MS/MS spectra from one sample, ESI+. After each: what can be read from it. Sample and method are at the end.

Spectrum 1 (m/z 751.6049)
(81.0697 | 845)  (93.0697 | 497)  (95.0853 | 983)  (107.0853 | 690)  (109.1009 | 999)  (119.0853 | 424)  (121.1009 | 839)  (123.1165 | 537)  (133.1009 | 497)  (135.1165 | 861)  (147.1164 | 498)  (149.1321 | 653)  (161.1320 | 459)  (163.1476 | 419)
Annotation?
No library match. Ranked ion formulas (unconfirmed): C45H83O8+ (100% of fragment height). The first would be C45H82O8 as [M+H]+. If C45H83O8+: peaks explained: 163.1476 C12H19+, 161.1320 C12H17+, 149.1321 C11H17+, 147.1164 C11H15+, 135.1165 C10H15+, 133.1009 C10H13+, 123.1165 C9H15+, 119.0853 C9H11+, 109.1009 C8H13+, 107.0853 C8H11+, 95.0853 C7H11+, 93.0697 C7H9+, 81.0697 C6H9+. Retention 364 s.

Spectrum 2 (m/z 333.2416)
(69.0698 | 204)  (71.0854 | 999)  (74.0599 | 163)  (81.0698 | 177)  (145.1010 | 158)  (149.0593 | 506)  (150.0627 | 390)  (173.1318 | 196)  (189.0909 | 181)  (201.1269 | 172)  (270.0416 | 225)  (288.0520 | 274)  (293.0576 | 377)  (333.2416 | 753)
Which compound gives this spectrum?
Likely formula C21H32O3 ([M+H]+, ion C21H33O3+). Confidence 0.72. Retention 363 s.
Peak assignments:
  m/z 333.2416 C21H33O3+ precursor
  m/z 201.1269 C14H17O+ (loss of C7H16O2)
  m/z 189.0909 C12H13O2+ (loss of C9H20O)
  m/z 173.1318 C13H17+ (loss of C8H16O3)
  m/z 149.0593 C9H9O2+ (loss of C12H24O)
  m/z 145.1010 C11H13+ (loss of C10H20O3)
  m/z 81.0698 C6H9+
  m/z 71.0854 C5H11+
  m/z 69.0698 C5H9+

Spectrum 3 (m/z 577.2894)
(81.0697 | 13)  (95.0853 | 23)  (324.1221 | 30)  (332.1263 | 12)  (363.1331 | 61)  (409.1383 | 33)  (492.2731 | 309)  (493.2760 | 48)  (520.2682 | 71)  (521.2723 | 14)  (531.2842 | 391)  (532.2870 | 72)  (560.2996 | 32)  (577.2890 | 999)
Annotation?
Best ion formula, uncertain: C33H41N2O7+. Confidence 0.51. Retention 364 s.
Peak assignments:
  m/z 577.2890 C33H41N2O7+ precursor
  m/z 531.2842 C32H39N2O5+ (loss of CH2O2)
  m/z 520.2682 C31H38NO6+ (loss of C2H3NO)
  m/z 492.2731 C30H38NO5+ (loss of C3H3NO2)
  m/z 409.1383 C22H21N2O6+ (loss of C11H20O)
  m/z 363.1331 C21H19N2O4+
  m/z 324.1221 C19H18NO4+
  m/z 95.0853 C7H11+

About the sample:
Source: Alternaria
Mass spectrometer: Q Exactive
Study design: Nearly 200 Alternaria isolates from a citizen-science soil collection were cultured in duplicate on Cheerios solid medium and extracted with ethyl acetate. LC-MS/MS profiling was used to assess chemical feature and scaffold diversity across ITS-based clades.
Extract: ethyl acetate
Method: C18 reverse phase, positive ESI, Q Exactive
Material: fungal culture extract
Time: 3 weeks
Data set: Chemical and Genetic Fungal Diversity
